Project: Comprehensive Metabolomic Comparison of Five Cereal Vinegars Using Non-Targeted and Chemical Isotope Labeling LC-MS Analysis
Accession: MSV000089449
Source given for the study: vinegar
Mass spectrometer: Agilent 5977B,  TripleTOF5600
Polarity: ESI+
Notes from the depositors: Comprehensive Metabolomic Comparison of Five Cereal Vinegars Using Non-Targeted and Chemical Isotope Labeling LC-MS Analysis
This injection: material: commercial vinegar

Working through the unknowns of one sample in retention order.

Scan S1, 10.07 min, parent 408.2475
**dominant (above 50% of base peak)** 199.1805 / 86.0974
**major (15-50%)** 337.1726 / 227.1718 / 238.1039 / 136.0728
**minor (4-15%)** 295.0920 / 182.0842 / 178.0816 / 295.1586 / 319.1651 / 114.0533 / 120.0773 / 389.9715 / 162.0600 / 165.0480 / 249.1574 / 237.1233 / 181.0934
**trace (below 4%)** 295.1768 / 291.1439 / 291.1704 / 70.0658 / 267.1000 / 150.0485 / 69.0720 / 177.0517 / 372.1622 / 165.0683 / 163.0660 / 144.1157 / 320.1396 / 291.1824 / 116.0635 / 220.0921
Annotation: Tentatively Ile-Ile-Tyr, CCC(C)C(N)C(=O)NC(C(=O)NC(Cc1ccc(O)cc1)C(=O)O)C(C)CC or a related isomer (C21H33N3O5, [M+H]+).
Peak formulas, by exact mass: 86.0974 C5H12N+ | 120.0773 C3H10N3O2+ | 178.0816 C5H12N3O4+ | 182.0842 C12H10N2+• | 199.1805 C11H23N2O+ | 237.1233 C12H17N2O3+ (loss of C9H17NO2) | 319.1651 C17H23N2O4+ (loss of C4H11NO)
Chance of each structure for C21H33N3O5 [M+H]+: Ile-Ile-Tyr, CCC(C)C(N)C(=O)NC(C(=O)NC(Cc1ccc(O)cc1)C(=O)O)C(C)CC (7%) | Ile-Leu-Tyr, CCC(C)C(N)C(=O)NC(CC(C)C)C(=O)NC(Cc1ccc(O)cc1)C(=O)O (7%) | Leu-Leu-Tyr, CC(C)CC(N)C(=O)NC(CC(C)C)C(=O)NC(Cc1ccc(O)cc1)C(=O)O (6%) | Leu-Ile-Tyr, CCC(C)C(NC(=O)C(N)CC(C)C)C(=O)NC(Cc1ccc(O)cc1)C(=O)O (6%) | none of these (74%)

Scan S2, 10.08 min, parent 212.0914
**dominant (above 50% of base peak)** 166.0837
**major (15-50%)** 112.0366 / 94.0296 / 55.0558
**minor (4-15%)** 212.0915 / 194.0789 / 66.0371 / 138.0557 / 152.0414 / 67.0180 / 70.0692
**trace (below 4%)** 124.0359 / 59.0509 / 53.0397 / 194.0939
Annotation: Ion C10H14NO4+, likely [M+H]+ of C10H13NO4; structure open.

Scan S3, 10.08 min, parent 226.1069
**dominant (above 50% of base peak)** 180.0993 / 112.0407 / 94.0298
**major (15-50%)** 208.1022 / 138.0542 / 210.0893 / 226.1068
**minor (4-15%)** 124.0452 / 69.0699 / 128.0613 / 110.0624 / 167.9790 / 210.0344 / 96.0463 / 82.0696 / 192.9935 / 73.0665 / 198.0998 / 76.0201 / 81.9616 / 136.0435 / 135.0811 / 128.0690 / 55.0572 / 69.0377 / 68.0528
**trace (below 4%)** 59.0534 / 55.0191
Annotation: Ion C11H16NO4+, likely [M+H]+ of C11H15NO4; structure open.

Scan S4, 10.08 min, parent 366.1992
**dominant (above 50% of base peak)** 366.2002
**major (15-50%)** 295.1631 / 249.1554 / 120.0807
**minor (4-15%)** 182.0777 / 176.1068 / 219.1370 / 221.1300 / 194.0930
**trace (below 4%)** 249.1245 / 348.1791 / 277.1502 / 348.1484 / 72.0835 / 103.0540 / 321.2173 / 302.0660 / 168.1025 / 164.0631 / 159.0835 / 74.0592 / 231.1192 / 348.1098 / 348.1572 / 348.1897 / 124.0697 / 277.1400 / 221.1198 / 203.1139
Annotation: Ion C16H29N3NaO5+, likely [M+Na]+ of C16H29N3O5; structure open. This ion alone may not settle the call.
Peak formulas, by exact mass: 103.0540 C8H7+ | 120.0807 C8H10N+ | 176.1068 C11H14NO+ (loss of C5H15N2NaO4) | 249.1245 C13H17N2O3+ (loss of C3H12NNaO2) | 295.1631 C13H24N2NaO4+ (loss of C3H5NO) | 366.2002 C16H29N3NaO5+ (precursor)

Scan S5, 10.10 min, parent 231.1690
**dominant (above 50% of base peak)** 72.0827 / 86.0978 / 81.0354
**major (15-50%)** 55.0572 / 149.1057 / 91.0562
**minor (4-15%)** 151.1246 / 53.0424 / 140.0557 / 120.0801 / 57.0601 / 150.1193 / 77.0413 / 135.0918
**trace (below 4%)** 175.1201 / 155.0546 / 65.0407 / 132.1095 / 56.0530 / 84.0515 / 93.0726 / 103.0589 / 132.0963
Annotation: Ion C11H23N2O3+, likely [M+H]+ of C11H22N2O3; structure open. Some main peaks are unassigned, so the spectrum may be mixed.

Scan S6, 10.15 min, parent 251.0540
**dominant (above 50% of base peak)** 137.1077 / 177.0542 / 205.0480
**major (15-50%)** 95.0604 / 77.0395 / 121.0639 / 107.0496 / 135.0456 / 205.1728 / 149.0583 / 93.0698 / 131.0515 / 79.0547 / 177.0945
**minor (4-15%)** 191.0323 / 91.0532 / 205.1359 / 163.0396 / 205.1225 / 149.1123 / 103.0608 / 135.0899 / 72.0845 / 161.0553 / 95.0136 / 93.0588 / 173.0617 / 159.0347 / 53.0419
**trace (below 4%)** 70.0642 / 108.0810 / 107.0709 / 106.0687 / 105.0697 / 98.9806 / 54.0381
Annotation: Ion C12H11O6+, likely [M+H]+ of C12H10O6; structure open.

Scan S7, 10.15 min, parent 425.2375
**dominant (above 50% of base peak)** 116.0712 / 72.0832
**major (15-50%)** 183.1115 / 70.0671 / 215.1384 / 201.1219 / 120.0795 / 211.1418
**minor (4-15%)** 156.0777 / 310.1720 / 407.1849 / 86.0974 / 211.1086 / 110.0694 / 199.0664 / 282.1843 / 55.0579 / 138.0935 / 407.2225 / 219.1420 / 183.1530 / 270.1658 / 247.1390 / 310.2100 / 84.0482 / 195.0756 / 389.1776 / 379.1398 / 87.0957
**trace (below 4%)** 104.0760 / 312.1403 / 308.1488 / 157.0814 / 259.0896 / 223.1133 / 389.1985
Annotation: Ion formula probably C20H33N4O6+. This ion alone may not settle the call.

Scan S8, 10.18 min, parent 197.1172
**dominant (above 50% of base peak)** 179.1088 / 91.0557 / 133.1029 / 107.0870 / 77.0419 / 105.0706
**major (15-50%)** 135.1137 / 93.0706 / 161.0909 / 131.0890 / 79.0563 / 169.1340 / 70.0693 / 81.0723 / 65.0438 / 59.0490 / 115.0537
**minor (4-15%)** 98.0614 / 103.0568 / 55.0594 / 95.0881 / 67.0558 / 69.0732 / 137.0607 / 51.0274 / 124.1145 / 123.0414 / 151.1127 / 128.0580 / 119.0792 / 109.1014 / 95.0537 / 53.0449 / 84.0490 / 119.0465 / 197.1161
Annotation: Composition C11H17O3+; not identified further. A better scan would help confirm this. Some main peaks are unassigned, so the spectrum may be mixed.

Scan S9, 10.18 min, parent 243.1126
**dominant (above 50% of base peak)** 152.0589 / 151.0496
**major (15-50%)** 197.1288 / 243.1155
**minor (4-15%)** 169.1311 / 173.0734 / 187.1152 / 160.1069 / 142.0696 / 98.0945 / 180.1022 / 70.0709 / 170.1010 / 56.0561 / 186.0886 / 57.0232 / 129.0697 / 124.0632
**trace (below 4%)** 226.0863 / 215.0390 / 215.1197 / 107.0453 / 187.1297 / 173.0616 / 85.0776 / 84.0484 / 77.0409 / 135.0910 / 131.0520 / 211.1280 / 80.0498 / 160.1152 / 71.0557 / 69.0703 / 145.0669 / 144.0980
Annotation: Ion formula probably C14H15N2O2+. This ion alone may not settle the call.
Peak formulas, by exact mass: 129.0697 C10H9+ (loss of C4H6N2O2) | 151.0496 C7H7N2O2+ (loss of C7H8) | 152.0589 C7H8N2O2+• | 243.1155 C14H15N2O2+ (precursor)

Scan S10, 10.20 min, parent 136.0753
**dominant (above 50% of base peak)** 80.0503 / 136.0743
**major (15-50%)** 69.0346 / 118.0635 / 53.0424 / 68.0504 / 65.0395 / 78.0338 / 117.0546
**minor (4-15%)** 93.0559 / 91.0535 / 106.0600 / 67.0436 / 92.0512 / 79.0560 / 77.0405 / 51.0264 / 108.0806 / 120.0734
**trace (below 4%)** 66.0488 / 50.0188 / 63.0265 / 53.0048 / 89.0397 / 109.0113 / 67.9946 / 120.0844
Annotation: Precursor loses CH3NO to 91.0535. Formula candidates: C8H10NO+ (45% of fragment height). Assuming C8H10NO+: main product ions: 108.0806 C7H10N+, 91.0535 C7H7+, 80.0503 C5H6N+, 78.0338 C5H4N+, 69.0346 C4H5O+, 68.0504 C4H6N+, 65.0395 C5H5+. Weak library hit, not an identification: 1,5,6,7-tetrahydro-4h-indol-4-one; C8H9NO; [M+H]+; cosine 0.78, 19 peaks.

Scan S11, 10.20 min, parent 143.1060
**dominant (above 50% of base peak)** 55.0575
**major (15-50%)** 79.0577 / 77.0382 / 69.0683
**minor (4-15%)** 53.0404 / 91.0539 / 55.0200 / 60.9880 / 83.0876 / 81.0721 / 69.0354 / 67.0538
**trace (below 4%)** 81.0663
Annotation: Ion C8H15O2+, likely [M+H]+ of C8H14O2; structure open. Some main peaks are unassigned, so the spectrum may be mixed.

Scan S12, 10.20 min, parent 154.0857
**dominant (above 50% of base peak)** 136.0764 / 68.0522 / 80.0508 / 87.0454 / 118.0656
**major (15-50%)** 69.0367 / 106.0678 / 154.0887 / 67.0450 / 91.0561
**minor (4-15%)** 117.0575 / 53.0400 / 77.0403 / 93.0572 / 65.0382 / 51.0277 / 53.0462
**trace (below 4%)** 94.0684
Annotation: Composition C8H12NO2+; not identified further. This ion alone may not settle the call.

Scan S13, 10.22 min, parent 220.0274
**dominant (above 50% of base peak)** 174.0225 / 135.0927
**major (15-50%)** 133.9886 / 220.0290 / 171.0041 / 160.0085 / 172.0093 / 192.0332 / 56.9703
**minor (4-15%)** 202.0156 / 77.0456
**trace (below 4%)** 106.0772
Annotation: Precursor loses CO to 192.0332, CH2O2 to 174.0225.

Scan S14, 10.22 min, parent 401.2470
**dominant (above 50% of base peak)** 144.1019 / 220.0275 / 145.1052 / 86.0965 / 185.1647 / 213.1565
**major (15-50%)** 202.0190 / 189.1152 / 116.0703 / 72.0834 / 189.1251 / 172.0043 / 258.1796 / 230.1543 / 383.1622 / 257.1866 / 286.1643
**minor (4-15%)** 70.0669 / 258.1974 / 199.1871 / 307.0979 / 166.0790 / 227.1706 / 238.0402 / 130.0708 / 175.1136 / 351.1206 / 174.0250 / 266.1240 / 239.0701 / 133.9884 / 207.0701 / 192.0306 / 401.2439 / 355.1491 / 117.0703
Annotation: Ion C19H34N3O6+, likely [M+H]+ of C19H33N3O6; structure open. The selected precursor is its M+1 isotope peak.

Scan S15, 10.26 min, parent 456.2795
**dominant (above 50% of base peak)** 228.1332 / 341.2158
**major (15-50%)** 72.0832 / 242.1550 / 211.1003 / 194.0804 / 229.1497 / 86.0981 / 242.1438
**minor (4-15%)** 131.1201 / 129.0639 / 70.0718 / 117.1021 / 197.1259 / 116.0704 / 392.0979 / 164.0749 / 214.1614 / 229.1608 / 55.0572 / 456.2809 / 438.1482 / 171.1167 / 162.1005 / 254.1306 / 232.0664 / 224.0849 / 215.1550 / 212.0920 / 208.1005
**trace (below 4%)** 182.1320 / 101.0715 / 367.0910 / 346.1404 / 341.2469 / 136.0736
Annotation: Ion formula probably C21H38N5O6+. A better scan would help confirm this.
Peak formulas, by exact mass: 116.0704 C5H10NO2+ | 117.1021 C5H13N2O+ | 171.1167 C13H15+ | 194.0804 C10H12NO3+ | 197.1259 C5H17N4O4+ | 211.1003 C14H13NO+• | 215.1550 C14H19N2+ | 228.1332 C10H18N3O3+ | 232.0664 C6H10N5O5+ | 242.1550 C16H20NO+ | 456.2809 C21H38N5O6+ (precursor)
